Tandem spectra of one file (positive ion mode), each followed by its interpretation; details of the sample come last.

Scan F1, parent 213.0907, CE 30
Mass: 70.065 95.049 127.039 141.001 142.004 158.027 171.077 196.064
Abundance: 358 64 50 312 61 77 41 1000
label: [C4H8N+] [C6H7O+] - - - - - [C6H14NO4S+]
ID: Ion formula probably C6H17N2O4S+. Elutes at 6.4 min.
Chance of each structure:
MES, O=S(=O)(O)CCN1CCOCC1 as [M+NH4]+ (0.30)
NCCC(O)CNCCS(=O)(=O)O as [M+H]+ (in silico) (0.05)
NCCCNCC(O)CS(=O)(=O)O as [M+H]+ (in silico) (0.04)
NCCN(CCO)CCS(=O)(=O)O as [M+H]+ (in silico) (0.03)
something else (0.58)

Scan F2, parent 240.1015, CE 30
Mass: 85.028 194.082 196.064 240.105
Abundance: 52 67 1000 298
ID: Ranked ion formulas (unconfirmed): C7H18N3O4S+, score 0.73. Top candidate: [M+H]+ of C7H17N3O4S. If C7H18N3O4S+: fragment formulas: 196.064 C6H14NO4S+, 85.028 C4H5O2+. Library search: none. Elutes at 6.3 min.

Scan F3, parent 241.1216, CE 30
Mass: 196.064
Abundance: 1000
label: [C6H14NO4S+]
ID: The ion is C8H21N2O4S+. This scan alone may not settle the call. Elutes at 6.3 min.

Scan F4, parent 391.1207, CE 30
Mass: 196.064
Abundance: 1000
label: [C6H14NO4S+]
ID: Likely MES, O=S(=O)(O)CCN1CCOCC1 (C6H13NO4S, [2M+H]+). Another ion of the same compound would help confirm this. Elutes at 6.3 min.

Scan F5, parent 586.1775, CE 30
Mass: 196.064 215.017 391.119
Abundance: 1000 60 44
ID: Ranked ion formulas (unconfirmed): C26H36NO10S2+, score 0.08. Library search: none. Elutes at 6.4 min.

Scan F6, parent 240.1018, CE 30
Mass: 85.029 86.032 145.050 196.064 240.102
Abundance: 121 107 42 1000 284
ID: Ranked ion formulas (unconfirmed): C7H18N3O4S+, score 0.33. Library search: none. Elutes at 6.3 min.

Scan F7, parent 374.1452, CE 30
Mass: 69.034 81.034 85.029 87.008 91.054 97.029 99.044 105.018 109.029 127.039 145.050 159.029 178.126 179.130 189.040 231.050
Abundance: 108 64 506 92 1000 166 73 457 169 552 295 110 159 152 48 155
label: [C4H5O+] [C5H5O+] [C4H5O2+] [C3H3O3+] [C7H7+] [C5H5O2+] [C5H7O2+] [C3H5O4+] [C6H5O2+] [C6H7O3+] [C6H9O4+] [C6H7O5+] - [C11H17NO+•] [C7H9O6+] [C9H11O7+]
ID: Tentatively O=C(O)CC(=O)OCC1OC(OCc2ccccc2)C(O)C(O)C1O or a related isomer (C16H20O9, [M+NH4]+). Likely class: Organooxygen compounds. Elutes at 6.2 min.
Chance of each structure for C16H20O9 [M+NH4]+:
O=C(O)CC(=O)OCC1OC(OCc2ccccc2)C(O)C(O)C1O (0.56)
something else (0.44)

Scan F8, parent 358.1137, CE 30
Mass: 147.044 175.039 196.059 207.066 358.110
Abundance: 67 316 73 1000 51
label: [C9H7O2+] [C10H7O3+] - [C11H11O4+] [C15H20NO9+ (precursor)]
ID: Tentatively Sinapoyl malate, COc1cc(C=CC(=O)OC(CC(=O)O)C(=O)O)cc(OC)c1O (C15H16O9, [M+NH4]+). Likely class: Cinnamic acids and derivatives. Elutes at 6.2 min.
Chance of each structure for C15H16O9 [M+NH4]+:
Sinapoyl malate, COc1cc(C=CC(=O)OC(CC(=O)O)C(=O)O)cc(OC)c1O (0.55)
something else (0.45)

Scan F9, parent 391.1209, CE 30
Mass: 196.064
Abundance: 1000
label: [C6H14NO4S+]
ID: Likely MES, O=S(=O)(O)CCN1CCOCC1 (C6H13NO4S, [2M+H]+). Another ion of the same compound would help confirm this. Elutes at 6.4 min.

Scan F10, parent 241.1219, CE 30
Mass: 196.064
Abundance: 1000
label: [C6H14NO4S+]
ID: Ion formula probably C8H21N2O4S+. This scan alone may not settle the call. Elutes at 6.2 min.

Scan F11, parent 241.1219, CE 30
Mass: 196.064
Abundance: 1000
label: [C6H14NO4S+]
ID: The ion is C8H21N2O4S+. This scan alone may not settle the call. Elutes at 6.3 min.

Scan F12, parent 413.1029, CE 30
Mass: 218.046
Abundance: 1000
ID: Likely MES, O=S(=O)(O)CCN1CCOCC1 or a close isomer (C6H13NO4S, [2M+Na]+). Another ion of the same compound would help confirm this. Elutes at 6.3 min.

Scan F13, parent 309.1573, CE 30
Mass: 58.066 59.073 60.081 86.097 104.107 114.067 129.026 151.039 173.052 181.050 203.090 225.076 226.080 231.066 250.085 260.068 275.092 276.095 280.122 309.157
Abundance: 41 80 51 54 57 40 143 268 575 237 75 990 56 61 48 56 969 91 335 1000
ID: Low-mass fragments fit 104.107 C5H14NO+, 86.097 C5H12N+, 60.081 C3H10N+. Formula: undetermined. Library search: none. Elutes at 6.3 min.

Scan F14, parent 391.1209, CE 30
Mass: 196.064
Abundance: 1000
label: [C6H14NO4S+]
ID: Likely MES, O=S(=O)(O)CCN1CCOCC1 (C6H13NO4S, [2M+H]+). Another ion of the same compound would help confirm this. Elutes at 6.2 min.

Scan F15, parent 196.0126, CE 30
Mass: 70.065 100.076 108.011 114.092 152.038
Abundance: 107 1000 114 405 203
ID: Formula: undetermined. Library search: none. The spectrum may be mixed. Elutes at 6.3 min.

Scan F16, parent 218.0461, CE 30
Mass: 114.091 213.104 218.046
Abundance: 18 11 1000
label: [C6H12NO+] - [C6H13NNaO4S+ (precursor)]
ID: Likely MES, O=S(=O)(O)CCN1CCOCC1 or a close isomer (C6H13NO4S, [M+Na]+). Elutes at 6.3 min.
Chance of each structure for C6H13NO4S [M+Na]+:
MES, O=S(=O)(O)CCN1CCOCC1 (0.21)
something else (0.79)

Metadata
Organism or sample type: Arabidopsis thaliana
Acquired on: Thermo Q Exactive HF hybrid Orbitrap
Method: HILIC amide, positive mode
Material: plant tissue
Study: Arabidopsis Nit1 knockout metabolomics
